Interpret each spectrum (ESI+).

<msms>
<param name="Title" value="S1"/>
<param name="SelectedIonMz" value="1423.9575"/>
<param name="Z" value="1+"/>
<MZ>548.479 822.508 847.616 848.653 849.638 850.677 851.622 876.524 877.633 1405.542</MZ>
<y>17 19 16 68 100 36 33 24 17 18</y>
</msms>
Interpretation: Ion formula probably C79H141O17P2+. This ion alone may not settle the call. Some main peaks are unassigned, so the spectrum may be mixed. Retention 65.0 min.

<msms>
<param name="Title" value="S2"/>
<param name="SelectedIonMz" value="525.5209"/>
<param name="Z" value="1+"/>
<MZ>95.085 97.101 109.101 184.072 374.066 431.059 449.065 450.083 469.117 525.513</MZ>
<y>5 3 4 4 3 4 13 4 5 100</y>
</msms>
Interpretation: By mass alone: 109.101 C8H13+, 97.101 C7H13+, 95.085 C7H11+. No formula scored well. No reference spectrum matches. Retention 65.8 min.

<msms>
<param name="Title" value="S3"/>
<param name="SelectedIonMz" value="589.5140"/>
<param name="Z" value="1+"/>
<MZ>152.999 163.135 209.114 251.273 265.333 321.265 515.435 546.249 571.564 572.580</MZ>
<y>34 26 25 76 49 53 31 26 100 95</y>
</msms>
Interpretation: Ion formula probably C36H70NaO4+. This ion alone may not settle the call. Retention 67.4 min.

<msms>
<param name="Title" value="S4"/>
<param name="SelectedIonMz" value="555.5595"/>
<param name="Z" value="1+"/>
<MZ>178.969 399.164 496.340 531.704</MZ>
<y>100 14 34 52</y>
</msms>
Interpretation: Reads as inorganic or metal-containing ion. (p = 0.65). Retention 67.6 min.

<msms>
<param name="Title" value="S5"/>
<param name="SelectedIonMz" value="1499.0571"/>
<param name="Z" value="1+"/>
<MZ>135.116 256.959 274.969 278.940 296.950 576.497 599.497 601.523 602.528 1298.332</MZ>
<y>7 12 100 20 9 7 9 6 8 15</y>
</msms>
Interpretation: By mass alone: 135.116 C10H15+. No formula scored well. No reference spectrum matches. Retention 67.7 min.

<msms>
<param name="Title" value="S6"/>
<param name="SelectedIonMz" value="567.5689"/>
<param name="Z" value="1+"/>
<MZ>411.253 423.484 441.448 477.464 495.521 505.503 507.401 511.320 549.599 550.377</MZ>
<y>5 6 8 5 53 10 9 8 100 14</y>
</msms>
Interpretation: Ion formula probably C37H75O3+. This scan alone may not settle the call. Retention 68.2 min.

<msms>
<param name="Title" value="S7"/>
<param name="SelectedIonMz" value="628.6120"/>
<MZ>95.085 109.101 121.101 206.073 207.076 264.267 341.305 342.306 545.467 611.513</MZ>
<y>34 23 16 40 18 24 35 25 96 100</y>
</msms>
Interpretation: By mass alone: 121.101 C9H13+, 109.101 C8H13+, 95.085 C7H11+. No formula scored well. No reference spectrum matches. Retention 68.8 min.

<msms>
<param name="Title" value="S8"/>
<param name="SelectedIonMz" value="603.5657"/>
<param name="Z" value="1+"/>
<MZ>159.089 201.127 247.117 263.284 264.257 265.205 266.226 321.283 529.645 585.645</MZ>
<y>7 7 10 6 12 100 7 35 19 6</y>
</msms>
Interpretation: Ion formula probably C38H76NaO3+. This ion alone may not settle the call. Retention 69.0 min.

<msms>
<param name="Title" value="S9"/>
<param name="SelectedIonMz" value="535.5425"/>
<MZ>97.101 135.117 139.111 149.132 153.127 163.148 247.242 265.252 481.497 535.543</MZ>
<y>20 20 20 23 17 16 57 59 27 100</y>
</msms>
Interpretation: Ion C36H71O2+, likely [M+H]+ of C36H70O2; structure open. Class: Fatty Acyls. (p = 0.82). Retention 70.0 min.
Possible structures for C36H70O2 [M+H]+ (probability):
- octadecyl (E)-octadec-11-enoate, CCCCCCC=CCCCCCCCCCC(=O)OCCCCCCCCCCCCCCCCCC: 0.30
- 16-methylheptadecyl octadec-10-enoate, CCCCCCCC=CCCCCCCCCC(=O)OCCCCCCCCCCCCCCCC(C)C: 0.05
- not listed: 0.65
Peak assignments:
- m/z 535.543 precursor
- m/z 481.497 C32H65O2+
- m/z 265.252 C18H33O+
- m/z 247.242 C18H31+
- m/z 163.148 C12H19+
- m/z 153.127 C10H17O+
- m/z 149.132 C11H17+
- m/z 139.111 C9H15O+
- m/z 135.117 C10H15+
- m/z 97.101 C7H13+

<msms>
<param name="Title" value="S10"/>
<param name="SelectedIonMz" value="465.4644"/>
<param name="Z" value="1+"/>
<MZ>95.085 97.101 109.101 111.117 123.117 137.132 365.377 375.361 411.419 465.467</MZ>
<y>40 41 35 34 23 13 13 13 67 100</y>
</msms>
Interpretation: Candidate ion formulas, none certain: C31H61O2+ 0.88. If C31H61O2+: fragments: 411.419 C27H55O2+, 365.377 C25H49O+, 137.132 C10H17+, 123.117 C9H15+, 111.117 C8H15+, 109.101 C8H13+, 97.101 C7H13+, 95.085 C7H11+. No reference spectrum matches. Retention 70.1 min.

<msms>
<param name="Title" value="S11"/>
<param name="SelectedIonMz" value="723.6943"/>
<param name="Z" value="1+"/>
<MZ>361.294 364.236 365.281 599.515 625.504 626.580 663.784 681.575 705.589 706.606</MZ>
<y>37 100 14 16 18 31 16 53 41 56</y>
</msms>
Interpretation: Ion formula probably C45H91N2O4+. This ion alone may not settle the call. Retention 70.8 min.

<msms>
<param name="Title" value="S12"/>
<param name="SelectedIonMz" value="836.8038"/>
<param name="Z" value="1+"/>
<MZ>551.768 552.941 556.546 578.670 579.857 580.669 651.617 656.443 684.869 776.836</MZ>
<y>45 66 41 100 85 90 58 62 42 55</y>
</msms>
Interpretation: Ion formula probably C53H106NO5+. Retention 71.5 min.

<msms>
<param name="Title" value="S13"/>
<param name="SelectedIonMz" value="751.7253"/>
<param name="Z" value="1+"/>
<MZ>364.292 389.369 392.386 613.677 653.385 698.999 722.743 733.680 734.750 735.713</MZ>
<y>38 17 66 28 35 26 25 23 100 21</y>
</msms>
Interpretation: Ion formula probably C47H95N2O4+. This ion alone may not settle the call. Retention 71.7 min.

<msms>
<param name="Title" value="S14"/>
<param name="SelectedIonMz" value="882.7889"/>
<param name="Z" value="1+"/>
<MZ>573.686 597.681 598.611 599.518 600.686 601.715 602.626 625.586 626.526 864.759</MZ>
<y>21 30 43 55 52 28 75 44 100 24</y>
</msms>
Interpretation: Ion formula probably C57H104NO5+. Retention 71.7 min.

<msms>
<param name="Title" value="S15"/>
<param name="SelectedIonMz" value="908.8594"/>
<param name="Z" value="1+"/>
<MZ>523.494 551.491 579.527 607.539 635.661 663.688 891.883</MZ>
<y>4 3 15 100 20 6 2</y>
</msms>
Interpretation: Ion formula C57H114NO6+; adduct and structure open. Some main peaks are unassigned, so the spectrum may be mixed. Retention 73.5 min.

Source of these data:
Organism or sample type: Mus musculus
Acquired on: LTQ Orbitrap Velos
Method: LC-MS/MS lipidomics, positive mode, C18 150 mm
Material: brain cortex
Extract: MPLEx chloroform/methanol, lipid phase
Strain: C57BL/6J
Time: 1 days
Treatment: mock (PBS)
Study: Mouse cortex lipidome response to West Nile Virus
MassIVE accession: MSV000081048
